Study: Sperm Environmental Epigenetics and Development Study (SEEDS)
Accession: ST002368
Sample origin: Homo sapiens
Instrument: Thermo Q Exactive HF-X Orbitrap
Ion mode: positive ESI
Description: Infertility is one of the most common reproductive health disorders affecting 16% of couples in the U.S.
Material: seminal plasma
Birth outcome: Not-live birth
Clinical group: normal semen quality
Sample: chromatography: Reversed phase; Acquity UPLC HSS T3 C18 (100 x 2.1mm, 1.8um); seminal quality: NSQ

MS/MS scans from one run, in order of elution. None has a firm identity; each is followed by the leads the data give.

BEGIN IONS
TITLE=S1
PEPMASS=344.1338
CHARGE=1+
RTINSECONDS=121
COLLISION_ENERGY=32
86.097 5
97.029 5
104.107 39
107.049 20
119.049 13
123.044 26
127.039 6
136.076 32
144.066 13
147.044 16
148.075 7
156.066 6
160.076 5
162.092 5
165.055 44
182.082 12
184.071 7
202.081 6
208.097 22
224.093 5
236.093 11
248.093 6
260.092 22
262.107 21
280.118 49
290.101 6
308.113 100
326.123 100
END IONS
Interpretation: Likely N-Fructosyl tyrosine, O=C(O)C(Cc1ccc(O)cc1)NCC1(O)OC(CO)C(O)C1O or a close isomer (C15H21NO8, [M+H]+). Class: Carboxylic acids and derivatives. (p = 0.80).
Peaks:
  86.097 C5H12N+
  97.029 C5H5O2+
  104.107 C5H14NO+
  107.049 C7H7O+
  119.049 C8H7O+
  123.044 C7H7O2+
  127.039 C6H7O3+
  136.076 C8H10NO+
  144.066 C6H10NO3+
  147.044 C9H7O2+
  156.066 C7H10NO3+
  160.076 C10H10NO+
  162.092 C10H12NO+
  165.055 C9H9O3+
  182.082 C9H12NO3+
  208.097 C11H14NO3+
  224.093 C11H14NO4+
  236.093 C12H14NO4+
  260.092 C14H14NO4+
  262.107 C14H16NO4+
  280.118 C14H18NO5+
  308.113 C15H18NO6+
  326.123 C15H20NO7+
Chance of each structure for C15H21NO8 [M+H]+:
  N-(1-deoxy-fructopyranos-1-yl)-tyrosine betaine, O=C(O)C(Cc1ccc(O)cc1)NCC1(O)OCC(O)C(O)C1O 18%
  N-Fructosyl tyrosine, O=C(O)C(Cc1ccc(O)cc1)NCC1(O)OC(CO)C(O)C1O 17%
  O=C(O)C(Cc1ccc(O)cc1)NCC(=O)C(O)C(O)C(O)CO 3%
  not listed 62%

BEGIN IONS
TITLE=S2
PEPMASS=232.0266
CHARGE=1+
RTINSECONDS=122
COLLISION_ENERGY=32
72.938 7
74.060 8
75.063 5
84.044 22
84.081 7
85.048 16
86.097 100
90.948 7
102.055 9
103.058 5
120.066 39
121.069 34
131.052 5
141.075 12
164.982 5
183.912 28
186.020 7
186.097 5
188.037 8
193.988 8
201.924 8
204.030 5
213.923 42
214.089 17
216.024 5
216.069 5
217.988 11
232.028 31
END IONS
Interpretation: Reads as inorganic or metal-containing ion. This scan alone may not settle the call. (p = 0.78)

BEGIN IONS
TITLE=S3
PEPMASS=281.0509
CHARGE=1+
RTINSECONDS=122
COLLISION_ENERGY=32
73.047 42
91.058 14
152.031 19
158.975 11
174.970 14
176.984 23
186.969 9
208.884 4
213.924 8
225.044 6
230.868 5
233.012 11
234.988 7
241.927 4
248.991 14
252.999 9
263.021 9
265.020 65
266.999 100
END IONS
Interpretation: Reads as siloxane background ion. (p = 0.95) The spectrum may be mixed.

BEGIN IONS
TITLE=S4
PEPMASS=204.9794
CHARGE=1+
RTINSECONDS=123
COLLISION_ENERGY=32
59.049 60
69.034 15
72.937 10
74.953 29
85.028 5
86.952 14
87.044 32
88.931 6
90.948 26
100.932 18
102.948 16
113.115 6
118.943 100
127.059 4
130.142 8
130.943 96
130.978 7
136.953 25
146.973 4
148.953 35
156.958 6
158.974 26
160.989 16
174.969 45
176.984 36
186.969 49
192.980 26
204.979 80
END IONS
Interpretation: Reads as inorganic or metal-containing ion. (p = 0.80)

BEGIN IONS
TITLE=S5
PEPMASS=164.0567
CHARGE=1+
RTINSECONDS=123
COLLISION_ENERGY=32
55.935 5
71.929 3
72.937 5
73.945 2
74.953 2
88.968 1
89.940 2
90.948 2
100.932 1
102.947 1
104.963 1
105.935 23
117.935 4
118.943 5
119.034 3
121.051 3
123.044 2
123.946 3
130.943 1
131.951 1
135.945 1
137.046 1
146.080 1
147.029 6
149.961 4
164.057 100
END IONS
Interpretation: Ion formula C6H6N5O+; adduct and structure open.

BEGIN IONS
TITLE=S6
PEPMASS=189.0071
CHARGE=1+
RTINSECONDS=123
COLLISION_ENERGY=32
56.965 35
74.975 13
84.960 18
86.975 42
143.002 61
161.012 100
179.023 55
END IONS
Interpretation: Probably not a sample metabolite as such: calcium adduct ion, CaC5H9O5+. (p = 0.87)

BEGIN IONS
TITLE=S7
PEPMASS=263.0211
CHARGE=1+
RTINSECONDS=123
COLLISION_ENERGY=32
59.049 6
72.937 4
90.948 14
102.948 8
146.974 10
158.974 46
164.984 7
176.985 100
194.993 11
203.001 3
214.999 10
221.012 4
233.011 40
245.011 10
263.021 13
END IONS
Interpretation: Probably not a sample metabolite as such: iron adduct ion, FeC9H14NO3Na+. (p = 0.81)

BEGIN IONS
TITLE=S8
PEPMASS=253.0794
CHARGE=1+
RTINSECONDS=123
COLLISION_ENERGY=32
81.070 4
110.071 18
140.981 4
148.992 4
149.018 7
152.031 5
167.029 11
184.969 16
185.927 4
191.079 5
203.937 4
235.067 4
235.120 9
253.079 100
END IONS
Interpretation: Ion formula C9H14N2NaO5+; adduct and structure open. Another ion of the same compound would help confirm this.

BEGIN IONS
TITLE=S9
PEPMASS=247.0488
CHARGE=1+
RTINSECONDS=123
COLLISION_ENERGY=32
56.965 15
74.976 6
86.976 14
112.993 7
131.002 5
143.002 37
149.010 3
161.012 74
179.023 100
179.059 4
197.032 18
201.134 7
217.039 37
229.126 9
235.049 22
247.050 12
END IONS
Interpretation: Reads as metal adduct ion. (p = 0.79)

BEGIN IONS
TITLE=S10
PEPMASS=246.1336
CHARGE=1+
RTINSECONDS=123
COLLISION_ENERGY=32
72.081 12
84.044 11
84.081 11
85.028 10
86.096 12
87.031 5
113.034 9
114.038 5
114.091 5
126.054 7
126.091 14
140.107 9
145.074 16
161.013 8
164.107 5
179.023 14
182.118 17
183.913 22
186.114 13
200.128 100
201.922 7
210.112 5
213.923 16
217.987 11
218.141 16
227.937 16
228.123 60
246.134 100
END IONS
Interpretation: Tentative composition C11H20NO5+. (p = 0.81).
Peaks:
  72.081 C4H10N+
  84.044 C4H6NO+
  84.081 C5H10N+
  85.028 C4H5O2+
  86.096 C5H12N+
  114.091 C6H12NO+
  126.054 C6H8NO2+
  126.091 C7H12NO+
  140.107 C8H14NO+
  164.107 C10H14NO+
  182.118 C10H16NO2+
  186.114 C9H16NO3+
  200.128 C10H18NO3+
  210.112 C11H16NO3+
  228.123 C11H18NO4+
  246.134 precursor

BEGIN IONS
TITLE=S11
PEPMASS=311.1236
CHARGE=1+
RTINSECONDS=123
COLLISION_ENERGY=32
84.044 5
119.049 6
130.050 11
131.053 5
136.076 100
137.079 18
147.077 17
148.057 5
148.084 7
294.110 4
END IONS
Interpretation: [M+H]+ of C14H18N2O6; a weak lead is tyrosylglutamic acid, NC(Cc1ccc(O)cc1)C(=O)NC(CCC(=O)O)C(=O)O or something close to it. (p = 0.67) The spectrum may be mixed.
Peaks:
  84.044 C4H6NO+
  119.049 C8H7O+
  130.050 C5H8NO3+
  136.076 C8H10NO+
  147.077 C5H11N2O3+
Chance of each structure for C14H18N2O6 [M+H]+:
  tyrosylglutamic acid, NC(Cc1ccc(O)cc1)C(=O)NC(CCC(=O)O)C(=O)O 67%
  not listed 33%

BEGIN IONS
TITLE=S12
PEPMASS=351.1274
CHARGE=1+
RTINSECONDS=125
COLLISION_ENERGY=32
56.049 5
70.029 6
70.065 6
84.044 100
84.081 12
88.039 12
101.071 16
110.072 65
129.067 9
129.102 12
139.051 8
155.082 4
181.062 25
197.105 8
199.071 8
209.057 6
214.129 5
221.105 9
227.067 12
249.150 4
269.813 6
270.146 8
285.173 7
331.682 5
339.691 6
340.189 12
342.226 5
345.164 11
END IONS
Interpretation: Tentative composition C13H20N4NaO6+. This scan alone may not settle the call. (p = 0.78) The spectrum may be mixed.
Peaks:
  56.049 C3H6N+
  70.029 C3H4NO+
  70.065 C4H8N+
  84.044 C4H6NO+
  84.081 C5H10N+
  88.039 C3H6NO2+
  101.071 C4H9N2O+
  110.072 C5H8N3+
  129.102 C6H13N2O+
  155.082 C7H11N2O2+
  197.105 C11H14N2Na+
  199.071 C8H11N2O4+
  227.067 C9H11N2O5+
  270.146 C12H20N3O4+

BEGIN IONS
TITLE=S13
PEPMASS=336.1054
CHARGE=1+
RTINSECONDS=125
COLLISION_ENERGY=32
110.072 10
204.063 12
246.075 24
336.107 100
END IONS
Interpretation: C14H19NNaO7+; most likely C14H19NO7 as [M+Na]+. No structure assigned. This scan alone may not settle the call. (p = 0.84).
Peaks:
  204.063 C9H11NNaO3+
  246.075 C13H12NO4+
  336.107 precursor

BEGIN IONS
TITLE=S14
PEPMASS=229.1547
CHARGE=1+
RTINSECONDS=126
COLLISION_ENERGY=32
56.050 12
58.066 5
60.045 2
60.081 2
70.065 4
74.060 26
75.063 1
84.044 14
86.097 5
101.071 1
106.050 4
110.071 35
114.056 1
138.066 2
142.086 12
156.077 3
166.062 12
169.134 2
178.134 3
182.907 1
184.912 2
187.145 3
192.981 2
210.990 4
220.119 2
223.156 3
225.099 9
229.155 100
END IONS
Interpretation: Tentative composition C11H21N2O3+. This scan alone may not settle the call. (p = 0.75) The spectrum may be mixed.
Peaks:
  56.050 C3H6N+
  58.066 C3H8N+
  60.045 C2H6NO+
  60.081 C3H10N+
  70.065 C4H8N+
  74.060 C3H8NO+
  84.044 C4H6NO+
  86.097 C5H12N+
  106.050 C3H8NO3+
  142.086 C7H12NO2+
  169.134 C9H17N2O+
  187.145 C9H19N2O2+
  229.155 precursor

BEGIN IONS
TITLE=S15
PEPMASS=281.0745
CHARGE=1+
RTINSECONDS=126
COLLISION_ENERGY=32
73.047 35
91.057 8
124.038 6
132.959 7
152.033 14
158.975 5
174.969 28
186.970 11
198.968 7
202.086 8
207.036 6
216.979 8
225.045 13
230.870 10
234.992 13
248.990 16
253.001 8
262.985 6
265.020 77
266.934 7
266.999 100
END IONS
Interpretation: Ion formula C10H14N2NaO6+; adduct and structure open. Another ion of the same compound would help confirm this. The spectrum may be mixed.

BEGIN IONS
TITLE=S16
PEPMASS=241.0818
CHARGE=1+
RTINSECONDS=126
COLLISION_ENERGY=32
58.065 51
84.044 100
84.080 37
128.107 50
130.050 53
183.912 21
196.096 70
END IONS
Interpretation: Ion formula C10H13N2O5+; adduct and structure open. This scan alone may not settle the call. (p = 0.97) The spectrum may be mixed.
Peaks:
  58.065 C3H8N+
  84.044 C4H6NO+
  84.080 C5H10N+
  130.050 C5H8NO3+
Chance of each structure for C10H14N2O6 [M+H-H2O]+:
  PyroGlu-Glu, O=C(O)CCC(NC(=O)C1CCC(=O)N1)C(=O)O 19%
  O=C(O)CCC1N=C(O)C(CCC(=O)O)N=C1O 4%
  NC(CCC(=O)O)C(=O)N1C(=O)CCC1C(=O)O (in silico) 3%
  not listed 74%

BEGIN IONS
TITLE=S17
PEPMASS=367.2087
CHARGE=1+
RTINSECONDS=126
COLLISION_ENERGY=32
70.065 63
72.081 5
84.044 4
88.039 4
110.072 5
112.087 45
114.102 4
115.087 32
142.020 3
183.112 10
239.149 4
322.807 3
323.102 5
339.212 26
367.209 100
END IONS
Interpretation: Tentative composition C16H27N6O4+. (p = 0.79).
Peaks:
  70.065 C4H8N+
  72.081 C4H10N+
  84.044 C4H6NO+
  88.039 C3H6NO2+
  112.087 C5H10N3+
  114.102 C5H12N3+
  115.087 C5H11N2O+
  183.112 C9H15N2O2+
  367.209 precursor

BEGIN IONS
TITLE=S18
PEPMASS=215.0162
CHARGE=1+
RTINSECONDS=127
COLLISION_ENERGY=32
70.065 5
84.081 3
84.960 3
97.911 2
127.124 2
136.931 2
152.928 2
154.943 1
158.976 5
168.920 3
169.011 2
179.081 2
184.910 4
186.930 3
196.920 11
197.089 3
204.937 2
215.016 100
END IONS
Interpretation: Reads as inorganic or metal-containing ion. This scan alone may not settle the call. (p = 0.78)

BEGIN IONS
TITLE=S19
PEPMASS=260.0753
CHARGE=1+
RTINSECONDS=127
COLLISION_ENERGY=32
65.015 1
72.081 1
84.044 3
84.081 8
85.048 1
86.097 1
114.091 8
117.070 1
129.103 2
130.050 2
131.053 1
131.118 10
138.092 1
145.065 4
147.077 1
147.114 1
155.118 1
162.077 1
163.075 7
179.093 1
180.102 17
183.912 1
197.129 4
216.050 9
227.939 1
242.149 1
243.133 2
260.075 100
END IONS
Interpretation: Ion formula C9H11N5NaO3+; adduct and structure open. Another ion of the same compound would help confirm this. The spectrum may be mixed.
